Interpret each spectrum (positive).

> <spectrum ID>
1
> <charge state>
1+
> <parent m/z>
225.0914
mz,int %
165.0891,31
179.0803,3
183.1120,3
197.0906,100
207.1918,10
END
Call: Composition C15H13O2+; not identified further. A better scan would help confirm this. Some main peaks are unassigned, so the spectrum may be mixed. Eluted at 263 s.

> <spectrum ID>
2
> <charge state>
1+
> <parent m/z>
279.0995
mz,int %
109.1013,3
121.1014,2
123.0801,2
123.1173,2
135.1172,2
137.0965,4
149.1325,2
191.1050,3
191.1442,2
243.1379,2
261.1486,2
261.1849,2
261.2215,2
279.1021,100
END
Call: Fragments with one fitting formula: 137.0965 C9H13O+, 135.1172 C10H15+, 123.1173 C9H15+, 121.1014 C9H13+, 109.1013 C8H13+. Eluted at 266 s.

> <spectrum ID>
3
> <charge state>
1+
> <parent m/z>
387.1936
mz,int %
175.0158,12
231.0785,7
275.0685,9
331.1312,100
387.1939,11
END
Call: Neutral losses: C4H8 to 331.1312. Tentative formulas, best first: C19H32O6P+ 0.56; C24H28NaO3+ 0.08. Top candidate: [M+H]+ of C19H31O6P. If C19H32O6P+: peaks explained: 331.1312 C15H24O6P+, 275.0685 C11H16O6P+, 231.0785 C10H16O4P+, 175.0158 C6H8O4P+. Eluted at 271 s.

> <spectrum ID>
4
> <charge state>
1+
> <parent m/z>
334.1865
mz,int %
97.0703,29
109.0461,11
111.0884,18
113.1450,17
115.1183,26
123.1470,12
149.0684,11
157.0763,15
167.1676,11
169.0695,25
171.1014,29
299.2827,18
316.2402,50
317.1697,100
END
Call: Composition C15H28NO7+; not identified further. A better scan would help confirm this. Eluted at 274 s.

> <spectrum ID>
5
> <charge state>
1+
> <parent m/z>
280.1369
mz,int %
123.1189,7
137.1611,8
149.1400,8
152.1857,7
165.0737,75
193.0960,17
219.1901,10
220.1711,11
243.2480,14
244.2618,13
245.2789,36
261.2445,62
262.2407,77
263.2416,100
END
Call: Best ion formula, uncertain: C15H22NO2S+. Eluted at 287 s.

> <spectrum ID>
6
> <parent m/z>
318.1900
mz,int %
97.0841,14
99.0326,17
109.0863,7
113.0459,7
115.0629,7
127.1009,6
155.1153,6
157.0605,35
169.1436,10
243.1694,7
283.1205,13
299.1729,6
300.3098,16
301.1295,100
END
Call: Composition C15H28NO6+; not identified further. A better scan would help confirm this. Some main peaks are unassigned, so the spectrum may be mixed. Eluted at 296 s.

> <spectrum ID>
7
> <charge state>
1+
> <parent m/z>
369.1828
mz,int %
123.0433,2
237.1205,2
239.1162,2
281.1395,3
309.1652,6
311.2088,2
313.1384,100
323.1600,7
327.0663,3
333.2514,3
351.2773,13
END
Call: Best ion formula, uncertain: C21H25N2O4+. A better scan would help confirm this. Some main peaks are unassigned, so the spectrum may be mixed. Eluted at 298 s.

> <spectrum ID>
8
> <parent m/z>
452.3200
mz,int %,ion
101.0961,3,
107.0704,9,C4H11O3+
111.0441,5,C6H7O2+
145.1227,69,C8H17O2+ (piece *CCOCCOCCCC)
155.0706,43,C8H11O3+
157.0863,16,C8H13O3+
163.1333,100,C8H19O3+ (piece *OCCOCCOCCCC)
173.0813,7,C8H13O4+
217.1076,40,C10H17O5+
255.1597,42,
261.1338,8,
273.1703,10,
317.1964,66,
END
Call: Likely Bis[2-(2-butoxyethoxy)ethyl] hexandioate, CCCCOCCOCCOC(=O)CCCCC(=O)OCCOCCOCCCC (C22H42O8, [M+NH4]+). Eluted at 299 s.
Ranked candidates for C22H42O8 [M+NH4]+: 72% Bis[2-(2-butoxyethoxy)ethyl] hexandioate, CCCCOCCOCCOC(=O)CCCCC(=O)OCCOCCOCCCC | 7% bis[2-[2-(2-methylpropoxy)ethoxy]ethyl] hexanedioate, CC(C)COCCOCCOC(=O)CCCCC(=O)OCCOCCOCC(C)C | 3% bis[2-(2-butoxyethoxy)ethyl] 3-methylpentanedioate, CCCCOCCOCCOC(=O)CC(C)CC(=O)OCCOCCOCCCC | 18% none of these

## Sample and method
Species: Homo sapiens
Mass spectrometer: LTQ Velos ETD
Method: LC-MS/MS lipidomics, positive mode
Material: blood plasma
Project: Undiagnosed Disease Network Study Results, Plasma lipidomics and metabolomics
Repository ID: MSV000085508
